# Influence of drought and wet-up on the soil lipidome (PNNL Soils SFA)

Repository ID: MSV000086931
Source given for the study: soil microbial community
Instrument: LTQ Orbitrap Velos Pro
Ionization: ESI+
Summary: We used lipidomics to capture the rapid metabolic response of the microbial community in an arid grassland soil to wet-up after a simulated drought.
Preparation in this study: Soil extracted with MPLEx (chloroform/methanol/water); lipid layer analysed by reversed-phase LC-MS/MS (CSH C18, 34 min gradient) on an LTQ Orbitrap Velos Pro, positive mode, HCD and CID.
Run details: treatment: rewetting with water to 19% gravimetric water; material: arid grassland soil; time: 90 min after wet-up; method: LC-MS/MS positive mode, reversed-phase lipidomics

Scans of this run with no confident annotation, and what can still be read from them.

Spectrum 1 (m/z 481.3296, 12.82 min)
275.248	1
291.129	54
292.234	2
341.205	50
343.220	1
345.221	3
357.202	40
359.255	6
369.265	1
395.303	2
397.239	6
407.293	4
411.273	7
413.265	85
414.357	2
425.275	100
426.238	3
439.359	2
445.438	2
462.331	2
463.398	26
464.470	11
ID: Tentative composition C31H45O4+. A better scan would help confirm this. Some main peaks are unassigned, so the spectrum may be mixed.

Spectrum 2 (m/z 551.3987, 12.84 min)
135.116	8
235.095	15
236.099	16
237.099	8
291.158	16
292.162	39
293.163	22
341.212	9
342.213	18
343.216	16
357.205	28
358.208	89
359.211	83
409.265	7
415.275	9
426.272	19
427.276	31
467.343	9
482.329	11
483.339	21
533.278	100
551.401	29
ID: Tentative composition C36H53O4+. The selected precursor is its M+2 isotope peak.

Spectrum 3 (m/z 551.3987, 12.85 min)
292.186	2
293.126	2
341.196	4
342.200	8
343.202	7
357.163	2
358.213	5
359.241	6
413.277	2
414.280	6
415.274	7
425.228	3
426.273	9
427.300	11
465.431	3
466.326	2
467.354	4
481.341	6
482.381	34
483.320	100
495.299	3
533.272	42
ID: Tentative composition C36H53O4+. The selected precursor is its M+2 isotope peak.

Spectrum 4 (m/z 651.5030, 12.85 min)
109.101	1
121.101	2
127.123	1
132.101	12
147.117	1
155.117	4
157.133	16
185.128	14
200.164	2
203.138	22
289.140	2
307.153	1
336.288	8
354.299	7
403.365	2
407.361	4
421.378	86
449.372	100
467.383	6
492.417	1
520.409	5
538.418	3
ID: Small ions: 157.133 C8H17N2O+, 132.101 C6H14NO2+.

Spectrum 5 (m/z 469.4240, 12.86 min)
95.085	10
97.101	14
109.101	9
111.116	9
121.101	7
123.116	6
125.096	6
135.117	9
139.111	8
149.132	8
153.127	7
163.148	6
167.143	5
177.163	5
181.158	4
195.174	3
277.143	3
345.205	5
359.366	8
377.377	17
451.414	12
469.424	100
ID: A weak lead: MG 26:1, C29H56O4, [M+H]+.
Peaks: 95.085: C7H11+; 97.101: C7H13+; 109.101: C8H13+; 111.116: C8H15+; 121.101: C9H13+; 123.116: C9H15+; 125.096: C8H13O+; 135.117: C10H15+; 139.111: C9H15O+; 149.132: C11H17+; 153.127: C10H17O+; 163.148: C12H19+; 167.143: C11H19O+; 177.163: C13H21+; 181.158: C12H21O+; 195.174: C13H23O+; 359.366: C26H47+; 377.377: C26H49O+; 451.414: C29H55O3+; 469.424: C29H57O4+ (precursor)

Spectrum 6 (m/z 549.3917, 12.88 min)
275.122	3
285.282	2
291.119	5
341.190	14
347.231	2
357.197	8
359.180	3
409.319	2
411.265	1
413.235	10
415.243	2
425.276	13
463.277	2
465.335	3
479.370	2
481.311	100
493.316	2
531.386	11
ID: Tentative composition C36H53O4+. A better scan would help confirm this. Some main peaks are unassigned, so the spectrum may be mixed.

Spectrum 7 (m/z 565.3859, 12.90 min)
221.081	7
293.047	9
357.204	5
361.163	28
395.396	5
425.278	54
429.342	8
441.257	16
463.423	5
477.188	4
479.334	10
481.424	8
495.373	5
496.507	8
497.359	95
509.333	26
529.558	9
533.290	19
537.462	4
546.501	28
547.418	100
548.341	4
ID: Composition C36H53O5+; not identified further. A better scan would help confirm this. Some main peaks are unassigned, so the spectrum may be mixed.

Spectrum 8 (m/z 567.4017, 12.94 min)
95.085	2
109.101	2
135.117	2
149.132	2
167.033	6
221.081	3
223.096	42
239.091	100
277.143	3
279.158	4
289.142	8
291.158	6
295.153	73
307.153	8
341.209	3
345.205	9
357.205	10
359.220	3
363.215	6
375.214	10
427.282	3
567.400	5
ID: Tentatively Furoadhyperforin B, CCC(C)C(=O)C12C(=O)C3=C(OC(C(C)(C)O)C3)C(CC=C(C)C)(CC(CC=C(C)C)C1(C)CCC=C(C)C)C2=O or a related isomer (C36H54O5, [M+H]+). Likely class: Prenol lipids.
Peaks: 167.033: C8H7O4+; 223.096: C12H15O4+; 239.091: C12H15O5+; 289.142: C17H21O4+; 291.158: C17H23O4+; 295.153: C16H23O5+; 307.153: C17H23O5+; 345.205: C21H29O4+; 357.205: C22H29O4+; 363.215: C21H31O5+; 375.214: C22H31O5+; 567.400: C36H55O5+ (precursor)
